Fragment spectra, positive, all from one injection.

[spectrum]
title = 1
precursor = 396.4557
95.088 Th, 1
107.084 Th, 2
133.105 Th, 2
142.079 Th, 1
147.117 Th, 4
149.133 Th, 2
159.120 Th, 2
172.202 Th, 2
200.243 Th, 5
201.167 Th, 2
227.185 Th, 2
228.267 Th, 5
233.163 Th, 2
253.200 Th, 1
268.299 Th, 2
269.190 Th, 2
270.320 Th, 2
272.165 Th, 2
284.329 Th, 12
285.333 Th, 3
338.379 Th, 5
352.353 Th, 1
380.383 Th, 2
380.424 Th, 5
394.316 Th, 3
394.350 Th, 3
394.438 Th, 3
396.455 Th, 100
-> Tentative composition C27H58N+. RT 9.0 min.

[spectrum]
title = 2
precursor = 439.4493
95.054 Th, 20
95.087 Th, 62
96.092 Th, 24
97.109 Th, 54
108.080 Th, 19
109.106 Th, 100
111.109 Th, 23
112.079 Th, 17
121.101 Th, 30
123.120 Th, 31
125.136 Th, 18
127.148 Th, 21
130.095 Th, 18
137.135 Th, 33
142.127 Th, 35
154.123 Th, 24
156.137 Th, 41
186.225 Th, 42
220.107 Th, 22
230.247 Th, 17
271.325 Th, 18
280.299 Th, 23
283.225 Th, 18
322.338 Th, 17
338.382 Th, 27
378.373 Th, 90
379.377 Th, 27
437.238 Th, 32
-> Tentative composition C29H59O2+. RT 9.0 min.

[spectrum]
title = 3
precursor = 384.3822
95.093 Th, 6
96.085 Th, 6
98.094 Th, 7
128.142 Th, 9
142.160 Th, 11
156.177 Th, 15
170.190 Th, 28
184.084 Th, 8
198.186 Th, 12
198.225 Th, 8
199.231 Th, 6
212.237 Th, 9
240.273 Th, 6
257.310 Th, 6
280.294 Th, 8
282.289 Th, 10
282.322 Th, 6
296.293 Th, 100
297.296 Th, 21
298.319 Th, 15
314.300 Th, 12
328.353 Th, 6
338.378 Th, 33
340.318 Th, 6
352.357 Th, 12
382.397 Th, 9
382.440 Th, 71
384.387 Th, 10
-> The ion is C24H50NO2+. This scan alone may not settle the call. RT 9.0 min.

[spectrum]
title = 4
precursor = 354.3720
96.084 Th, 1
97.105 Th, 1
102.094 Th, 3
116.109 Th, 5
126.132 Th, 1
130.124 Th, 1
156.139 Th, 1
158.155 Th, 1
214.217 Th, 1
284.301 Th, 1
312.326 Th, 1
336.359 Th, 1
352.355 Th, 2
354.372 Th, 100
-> Precursor loses C3H6 to 312.326. Small ions: 130.124 C7H16NO+, 116.109 C6H14NO+. RT 9.1 min.

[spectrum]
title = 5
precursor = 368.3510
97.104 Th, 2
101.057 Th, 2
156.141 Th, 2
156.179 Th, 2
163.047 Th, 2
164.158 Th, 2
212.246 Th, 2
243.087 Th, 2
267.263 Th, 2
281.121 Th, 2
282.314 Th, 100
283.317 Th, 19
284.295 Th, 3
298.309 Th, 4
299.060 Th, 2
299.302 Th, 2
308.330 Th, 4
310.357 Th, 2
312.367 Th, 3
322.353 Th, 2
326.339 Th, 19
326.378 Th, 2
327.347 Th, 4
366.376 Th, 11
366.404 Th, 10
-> The ion is C23H46NO2+. This scan alone may not settle the call. RT 9.1 min.

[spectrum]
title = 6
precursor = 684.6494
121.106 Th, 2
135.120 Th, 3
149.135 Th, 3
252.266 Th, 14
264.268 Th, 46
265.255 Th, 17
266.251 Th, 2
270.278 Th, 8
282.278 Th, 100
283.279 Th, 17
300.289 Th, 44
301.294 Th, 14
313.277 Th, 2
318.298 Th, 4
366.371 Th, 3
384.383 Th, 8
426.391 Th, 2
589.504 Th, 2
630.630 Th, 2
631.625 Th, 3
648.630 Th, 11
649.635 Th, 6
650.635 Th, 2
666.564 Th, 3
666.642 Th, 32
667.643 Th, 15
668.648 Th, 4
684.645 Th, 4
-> Tentative composition C42H86NO5+. This scan alone may not settle the call. RT 9.1 min.

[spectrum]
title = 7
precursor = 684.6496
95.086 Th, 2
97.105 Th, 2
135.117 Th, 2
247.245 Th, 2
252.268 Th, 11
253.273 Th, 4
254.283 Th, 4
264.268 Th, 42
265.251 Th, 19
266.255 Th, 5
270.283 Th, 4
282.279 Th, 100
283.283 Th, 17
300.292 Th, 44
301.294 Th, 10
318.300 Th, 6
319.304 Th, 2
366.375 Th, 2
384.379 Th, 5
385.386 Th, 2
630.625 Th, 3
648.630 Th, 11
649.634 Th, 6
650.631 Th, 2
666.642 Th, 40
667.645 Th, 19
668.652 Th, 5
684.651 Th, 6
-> A weak lead: Cer 42:0;O4, C42H85NO5, [M+H]+. RT 9.1 min.
Peaks: 252.268 C17H34N+; 264.268 C18H34N+; 282.279 C18H36NO+; 300.292 C18H38NO2+; 318.300 C18H40NO3+; 648.630 C42H82NO3+ (2 H2O lost); 666.642 C42H84NO4+ (H2O lost); 684.651 C42H86NO5+ (precursor)

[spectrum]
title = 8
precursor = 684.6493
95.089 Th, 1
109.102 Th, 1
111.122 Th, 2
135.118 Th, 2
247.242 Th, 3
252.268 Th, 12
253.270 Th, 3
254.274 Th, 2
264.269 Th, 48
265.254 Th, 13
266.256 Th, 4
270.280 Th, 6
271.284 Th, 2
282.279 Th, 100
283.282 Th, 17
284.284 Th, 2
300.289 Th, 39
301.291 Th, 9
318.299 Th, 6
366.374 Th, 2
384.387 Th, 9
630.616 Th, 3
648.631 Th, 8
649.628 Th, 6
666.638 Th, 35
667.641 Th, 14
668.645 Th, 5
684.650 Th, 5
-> Tentative composition C42H86NO5+. This scan alone may not settle the call. RT 9.1 min.

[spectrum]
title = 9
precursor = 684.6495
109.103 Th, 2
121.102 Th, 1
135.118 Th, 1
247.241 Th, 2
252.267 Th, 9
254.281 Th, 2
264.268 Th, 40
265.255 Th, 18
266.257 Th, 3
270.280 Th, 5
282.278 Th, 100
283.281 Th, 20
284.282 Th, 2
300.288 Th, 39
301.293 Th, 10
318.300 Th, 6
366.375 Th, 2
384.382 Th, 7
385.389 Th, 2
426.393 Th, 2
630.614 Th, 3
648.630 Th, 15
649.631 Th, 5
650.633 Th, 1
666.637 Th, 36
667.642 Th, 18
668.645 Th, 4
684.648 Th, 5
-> Tentative composition C42H86NO5+. This scan alone may not settle the call. RT 9.2 min.

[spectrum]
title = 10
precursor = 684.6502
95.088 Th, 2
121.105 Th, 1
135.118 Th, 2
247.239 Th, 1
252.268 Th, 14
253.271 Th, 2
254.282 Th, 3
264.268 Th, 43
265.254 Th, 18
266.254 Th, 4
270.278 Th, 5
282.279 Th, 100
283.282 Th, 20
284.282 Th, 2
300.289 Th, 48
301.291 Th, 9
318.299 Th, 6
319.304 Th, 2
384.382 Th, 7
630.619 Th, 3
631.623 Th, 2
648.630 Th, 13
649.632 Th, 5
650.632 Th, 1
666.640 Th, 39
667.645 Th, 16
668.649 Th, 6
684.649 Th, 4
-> Likely formula C42H85NO5 ([M+H]+, ion C42H86NO5+). This scan alone may not settle the call. RT 9.2 min.
Peaks: 252.268 C17H34N+; 265.254 C18H33O+; 282.279 C18H36NO+; 648.630 C42H82NO3+ (2 H2O lost); 666.640 C42H84NO4+ (H2O lost); 684.649 C42H86NO5+ (precursor)

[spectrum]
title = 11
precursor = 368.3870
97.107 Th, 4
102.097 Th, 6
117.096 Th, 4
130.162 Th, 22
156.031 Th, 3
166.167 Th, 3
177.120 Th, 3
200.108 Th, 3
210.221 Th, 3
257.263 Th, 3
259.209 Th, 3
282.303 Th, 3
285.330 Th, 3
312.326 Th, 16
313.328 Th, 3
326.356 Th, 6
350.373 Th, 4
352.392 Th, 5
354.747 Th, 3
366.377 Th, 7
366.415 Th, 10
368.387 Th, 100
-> Precursor loses C4H8 to 312.326. Small ions: 156.031 C6H6NO4+. RT 9.2 min.

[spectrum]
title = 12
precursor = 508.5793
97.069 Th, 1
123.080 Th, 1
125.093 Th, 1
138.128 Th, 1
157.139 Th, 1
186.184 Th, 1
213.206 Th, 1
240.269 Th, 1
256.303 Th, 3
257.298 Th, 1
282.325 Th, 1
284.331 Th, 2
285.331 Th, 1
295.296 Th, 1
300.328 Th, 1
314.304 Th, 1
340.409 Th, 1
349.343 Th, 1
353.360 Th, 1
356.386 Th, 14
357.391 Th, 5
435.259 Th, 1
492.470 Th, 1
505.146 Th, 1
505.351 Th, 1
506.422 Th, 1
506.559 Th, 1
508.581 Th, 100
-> Tentative composition C35H74N+. RT 9.3 min.

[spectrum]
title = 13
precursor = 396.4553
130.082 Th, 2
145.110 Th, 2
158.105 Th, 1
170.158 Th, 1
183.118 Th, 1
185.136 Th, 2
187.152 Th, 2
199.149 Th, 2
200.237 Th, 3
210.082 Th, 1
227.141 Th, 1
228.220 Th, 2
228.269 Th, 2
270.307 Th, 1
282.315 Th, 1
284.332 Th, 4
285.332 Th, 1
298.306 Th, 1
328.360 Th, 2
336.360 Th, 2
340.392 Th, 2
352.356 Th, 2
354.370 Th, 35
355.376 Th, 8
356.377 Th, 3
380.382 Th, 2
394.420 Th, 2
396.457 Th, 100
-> Tentative composition C27H58N+. This scan alone may not settle the call. RT 9.3 min.

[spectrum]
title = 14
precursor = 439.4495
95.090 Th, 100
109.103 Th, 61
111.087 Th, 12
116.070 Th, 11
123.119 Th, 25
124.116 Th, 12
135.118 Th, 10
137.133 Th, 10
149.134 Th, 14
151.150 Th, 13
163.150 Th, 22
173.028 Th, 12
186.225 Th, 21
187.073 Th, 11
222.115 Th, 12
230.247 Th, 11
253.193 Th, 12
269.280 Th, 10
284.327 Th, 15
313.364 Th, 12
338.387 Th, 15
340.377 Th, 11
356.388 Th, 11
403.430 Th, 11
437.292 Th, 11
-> Tentative composition C29H59O2+. RT 9.3 min.

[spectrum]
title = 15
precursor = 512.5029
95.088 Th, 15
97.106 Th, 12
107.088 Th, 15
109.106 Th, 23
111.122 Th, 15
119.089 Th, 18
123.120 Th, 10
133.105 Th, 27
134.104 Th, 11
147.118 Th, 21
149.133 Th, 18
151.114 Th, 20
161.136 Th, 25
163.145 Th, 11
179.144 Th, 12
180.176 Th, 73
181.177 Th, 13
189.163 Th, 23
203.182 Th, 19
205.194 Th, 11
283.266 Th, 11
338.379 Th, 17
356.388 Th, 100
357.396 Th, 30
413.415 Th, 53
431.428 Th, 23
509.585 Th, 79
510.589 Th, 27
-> Tentative composition C32H66NO3+. RT 9.3 min.

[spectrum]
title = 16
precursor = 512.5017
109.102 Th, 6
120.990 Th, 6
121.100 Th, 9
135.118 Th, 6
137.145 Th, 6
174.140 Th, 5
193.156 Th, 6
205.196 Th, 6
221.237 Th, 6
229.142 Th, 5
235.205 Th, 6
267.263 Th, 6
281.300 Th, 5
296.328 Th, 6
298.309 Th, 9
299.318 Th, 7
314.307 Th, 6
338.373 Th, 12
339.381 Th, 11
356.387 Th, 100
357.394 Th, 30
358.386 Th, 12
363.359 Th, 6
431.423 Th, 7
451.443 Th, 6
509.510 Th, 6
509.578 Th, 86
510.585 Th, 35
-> Tentative composition C32H66NO3+. RT 9.4 min.

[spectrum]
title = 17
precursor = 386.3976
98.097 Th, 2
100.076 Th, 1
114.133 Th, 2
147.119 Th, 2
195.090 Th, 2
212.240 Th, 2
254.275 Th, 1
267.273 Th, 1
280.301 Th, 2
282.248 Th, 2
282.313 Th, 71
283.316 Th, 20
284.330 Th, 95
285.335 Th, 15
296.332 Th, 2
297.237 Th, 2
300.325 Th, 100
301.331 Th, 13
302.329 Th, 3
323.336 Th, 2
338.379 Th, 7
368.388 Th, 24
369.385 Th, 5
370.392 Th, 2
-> Tentative composition C24H52NO2+. This ion alone may not settle the call. RT 9.4 min.

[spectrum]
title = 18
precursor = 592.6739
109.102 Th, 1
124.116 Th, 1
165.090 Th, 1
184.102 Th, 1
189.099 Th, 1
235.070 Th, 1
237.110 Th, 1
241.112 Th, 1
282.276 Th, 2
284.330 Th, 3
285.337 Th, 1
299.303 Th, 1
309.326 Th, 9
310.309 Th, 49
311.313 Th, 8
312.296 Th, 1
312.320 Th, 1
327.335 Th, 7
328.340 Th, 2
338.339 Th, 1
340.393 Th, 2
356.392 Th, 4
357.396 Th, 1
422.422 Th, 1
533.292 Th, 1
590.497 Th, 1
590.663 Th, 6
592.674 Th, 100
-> Tentative composition C41H86N+. RT 9.4 min.

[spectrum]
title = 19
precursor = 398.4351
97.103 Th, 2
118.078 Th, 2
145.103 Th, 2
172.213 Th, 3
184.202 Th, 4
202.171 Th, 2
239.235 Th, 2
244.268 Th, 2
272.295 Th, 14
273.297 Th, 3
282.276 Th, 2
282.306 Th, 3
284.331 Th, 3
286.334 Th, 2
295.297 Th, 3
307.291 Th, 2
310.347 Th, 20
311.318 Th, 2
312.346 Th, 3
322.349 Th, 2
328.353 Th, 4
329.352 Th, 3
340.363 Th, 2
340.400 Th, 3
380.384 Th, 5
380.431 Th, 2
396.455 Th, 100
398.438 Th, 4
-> Tentative composition C26H56NO+. This scan alone may not settle the call. Much of the strong signal is not assigned to this ion. RT 9.5 min.

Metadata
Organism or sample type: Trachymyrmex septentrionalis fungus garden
Instrument: maXis
Treatment: untreated (dry)
Time: day 4
Material: fungus garden
Extract: dichloromethane:methanol 2:1
Data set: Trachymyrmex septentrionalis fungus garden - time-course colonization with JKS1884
